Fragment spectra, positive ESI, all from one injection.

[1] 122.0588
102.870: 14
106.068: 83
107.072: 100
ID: Tentative composition C7H8NO+. A better scan would help confirm this. Much of the strong signal is not assigned to this ion. Elutes at 449 s.

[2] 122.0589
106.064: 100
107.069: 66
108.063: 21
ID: Tentative composition C7H8NO+. Elutes at 469 s.

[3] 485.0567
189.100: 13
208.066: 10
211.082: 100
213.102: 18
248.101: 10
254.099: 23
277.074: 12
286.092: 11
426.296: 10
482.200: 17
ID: No formula scored well. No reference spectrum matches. Elutes at 279 s.

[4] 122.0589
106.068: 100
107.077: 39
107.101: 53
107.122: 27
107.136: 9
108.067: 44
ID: Tentative composition C7H8NO+. A better scan would help confirm this. Much of the strong signal is not assigned to this ion. Elutes at 451 s.

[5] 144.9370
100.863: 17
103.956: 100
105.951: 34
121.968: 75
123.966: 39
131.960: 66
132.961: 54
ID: Reads as inorganic or metal-containing ion. Elutes at 449 s.

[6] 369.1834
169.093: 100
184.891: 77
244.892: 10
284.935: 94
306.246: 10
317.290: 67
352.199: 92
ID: Tentative composition C21H25N2O4+. A better scan would help confirm this. Much of the strong signal is not assigned to this ion. Elutes at 431 s.

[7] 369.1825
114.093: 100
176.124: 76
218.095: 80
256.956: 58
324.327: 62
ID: Tentative composition C21H25N2O4+. A better scan would help confirm this. Elutes at 427 s.

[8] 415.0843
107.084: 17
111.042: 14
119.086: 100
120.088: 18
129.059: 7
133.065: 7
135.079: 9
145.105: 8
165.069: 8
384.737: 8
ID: [M+H]+ of C14H13ClF6N6; best candidate, uncertain: Vorasidenib, CC(Nc1nc(NC(C)C(F)(F)F)nc(-c2cccc(Cl)n2)n1)C(F)(F)F. Likely class: Triazines. Elutes at 322 s.
Annotated peaks: 129.059 = C4H6FN4+ | 119.086 = C9H11+ | 107.084 = C8H11+
Ranked candidates for C14H13ClF6N6 [M+H]+: Vorasidenib, CC(Nc1nc(NC(C)C(F)(F)F)nc(-c2cccc(Cl)n2)n1)C(F)(F)F, p=58% | none of these, p=42%

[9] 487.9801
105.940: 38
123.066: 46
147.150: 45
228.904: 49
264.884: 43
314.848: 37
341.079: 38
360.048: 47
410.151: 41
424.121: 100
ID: Small ions: 147.150 C7H19N2O+. No formula scored well. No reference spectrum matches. Elutes at 215 s.

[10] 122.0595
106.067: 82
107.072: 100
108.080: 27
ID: Tentative composition C7H8NO+. A better scan would help confirm this. Much of the strong signal is not assigned to this ion. Elutes at 474 s.

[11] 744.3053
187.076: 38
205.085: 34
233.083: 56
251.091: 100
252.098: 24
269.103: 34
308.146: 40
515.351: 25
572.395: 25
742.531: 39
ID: Tentative composition C34H50NO17+. Elutes at 492 s.
Annotated peaks: 308.146 = C23H18N+ | 269.103 = C13H17O6+ | 251.091 = C13H15O5+ | 233.083 = C13H13O4+ | 205.085 = C12H13O3+ | 187.076 = C12H11O2+

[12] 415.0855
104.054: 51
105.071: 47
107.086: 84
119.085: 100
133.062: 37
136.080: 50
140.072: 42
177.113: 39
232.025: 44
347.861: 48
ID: [M+H]+ of C14H13ClF6N6; a weak lead is Vorasidenib, CC(Nc1nc(NC(C)C(F)(F)F)nc(-c2cccc(Cl)n2)n1)C(F)(F)F or something close to it. Elutes at 332 s.
Annotated peaks: 119.085 = C9H11+ | 107.086 = C8H11+ | 105.071 = C8H9+
Ranked candidates for C14H13ClF6N6 [M+H]+: Vorasidenib, CC(Nc1nc(NC(C)C(F)(F)F)nc(-c2cccc(Cl)n2)n1)C(F)(F)F, p=47% | none of these, p=53%

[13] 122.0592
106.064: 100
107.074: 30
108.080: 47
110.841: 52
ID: Tentative composition C7H8NO+. A better scan would help confirm this. Elutes at 472 s.

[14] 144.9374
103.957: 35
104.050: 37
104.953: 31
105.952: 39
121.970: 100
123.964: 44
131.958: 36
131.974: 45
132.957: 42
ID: Reads as inorganic or metal-containing ion. Elutes at 467 s.

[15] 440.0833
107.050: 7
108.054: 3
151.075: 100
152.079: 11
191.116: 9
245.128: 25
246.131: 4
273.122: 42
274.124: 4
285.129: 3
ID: Ranked ion formulas (unconfirmed): C17H24ClKN3O4S+, score 0.87. If right, neutral C17H24ClN3O4S, [M+K]+. Assuming C17H24ClKN3O4S+: assigned ions: 151.075 C9H11O2+, 107.050 C7H7O+. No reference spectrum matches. Elutes at 206 s.

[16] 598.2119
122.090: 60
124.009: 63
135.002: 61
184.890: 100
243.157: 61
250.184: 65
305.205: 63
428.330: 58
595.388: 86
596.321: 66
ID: Tentative composition C27H36NO14+. A better scan would help confirm this. Elutes at 479 s.

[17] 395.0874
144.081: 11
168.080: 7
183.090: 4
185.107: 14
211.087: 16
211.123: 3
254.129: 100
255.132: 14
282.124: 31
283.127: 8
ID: Ranked ion formulas (unconfirmed): C12H21N4O7P2+, score 0.10. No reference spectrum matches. Elutes at 309 s.

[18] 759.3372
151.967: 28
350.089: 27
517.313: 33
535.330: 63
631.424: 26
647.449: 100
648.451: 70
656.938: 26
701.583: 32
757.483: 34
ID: No formula scored well. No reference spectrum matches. Elutes at 495 s.

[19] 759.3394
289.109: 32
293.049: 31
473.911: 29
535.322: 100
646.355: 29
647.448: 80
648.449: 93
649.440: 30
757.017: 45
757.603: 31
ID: No formula scored well. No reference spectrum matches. Elutes at 490 s.

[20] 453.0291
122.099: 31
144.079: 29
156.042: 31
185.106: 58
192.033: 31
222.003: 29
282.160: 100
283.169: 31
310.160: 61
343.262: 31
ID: Small ions: 122.099 C8H12N+. No formula scored well. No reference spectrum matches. Elutes at 322 s.

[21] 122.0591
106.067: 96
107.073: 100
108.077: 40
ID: Tentative composition C7H8NO+. A better scan would help confirm this. Much of the strong signal is not assigned to this ion. Elutes at 480 s.

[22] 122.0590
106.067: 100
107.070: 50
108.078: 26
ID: Tentative composition C7H8NO+. A better scan would help confirm this. Elutes at 497 s.

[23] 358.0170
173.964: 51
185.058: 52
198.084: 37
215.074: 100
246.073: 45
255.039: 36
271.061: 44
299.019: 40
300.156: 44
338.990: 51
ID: Ranked ion formulas (unconfirmed): C14H14Cl2N3O2S+, score 0.17. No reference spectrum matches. Elutes at 257 s.

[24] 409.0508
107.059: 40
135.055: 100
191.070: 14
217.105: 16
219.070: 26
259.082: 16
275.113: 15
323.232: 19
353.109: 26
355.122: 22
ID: Ranked ion formulas (unconfirmed): C11H20N2NaO9P2+, score 0.28. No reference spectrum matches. Elutes at 272 s.

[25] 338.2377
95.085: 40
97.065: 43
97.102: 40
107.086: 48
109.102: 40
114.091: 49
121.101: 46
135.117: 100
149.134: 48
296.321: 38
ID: Small ions: 149.134 C11H17+, 97.102 C7H13+. No formula scored well. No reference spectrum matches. Elutes at 498 s.

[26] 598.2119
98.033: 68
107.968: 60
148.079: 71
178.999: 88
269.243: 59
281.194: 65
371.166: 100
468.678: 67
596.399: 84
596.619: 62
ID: Tentative composition C27H36NO14+. Elutes at 480 s.

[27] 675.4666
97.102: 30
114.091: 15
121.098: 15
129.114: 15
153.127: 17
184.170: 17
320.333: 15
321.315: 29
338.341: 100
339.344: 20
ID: Small ions: 97.102 C7H13+. No formula scored well. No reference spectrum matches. Elutes at 498 s.

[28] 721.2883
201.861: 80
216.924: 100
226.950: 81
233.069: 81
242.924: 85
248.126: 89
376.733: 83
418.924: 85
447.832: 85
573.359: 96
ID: No formula scored well. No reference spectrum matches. Elutes at 418 s.

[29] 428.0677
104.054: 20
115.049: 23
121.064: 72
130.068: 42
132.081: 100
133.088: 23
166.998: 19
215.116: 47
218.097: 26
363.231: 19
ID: No formula scored well. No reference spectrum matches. Elutes at 241 s.

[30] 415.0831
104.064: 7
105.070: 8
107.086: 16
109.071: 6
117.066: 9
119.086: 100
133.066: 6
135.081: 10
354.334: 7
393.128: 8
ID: [M+H]+ of C14H13ClF6N6; best candidate, uncertain: Vorasidenib, CC(Nc1nc(NC(C)C(F)(F)F)nc(-c2cccc(Cl)n2)n1)C(F)(F)F. Elutes at 320 s.
Annotated peaks: 119.086 = C9H11+ | 107.086 = C8H11+ | 105.070 = C8H9+ | 104.064 = C3H7FN3+
Ranked candidates for C14H13ClF6N6 [M+H]+: Vorasidenib, CC(Nc1nc(NC(C)C(F)(F)F)nc(-c2cccc(Cl)n2)n1)C(F)(F)F, p=58% | none of these, p=42%

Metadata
Instrument: maXis
Preparation in this study: Compounds diluted from 10 mM DMSO stock to 10 µM in methanol; Kinetex C18 column, 7 min water-acetonitrile gradient with 0.1% formic acid; maXis qTOF, positive ESI, data-dependent MS/MS.
Run type: standard
Method: Bruker maXis qTOF, positive ESI, C18 reversed phase LC-MS/MS
Material: natural product library compound MLS001075556
Dataset: NIH Natural Products Library
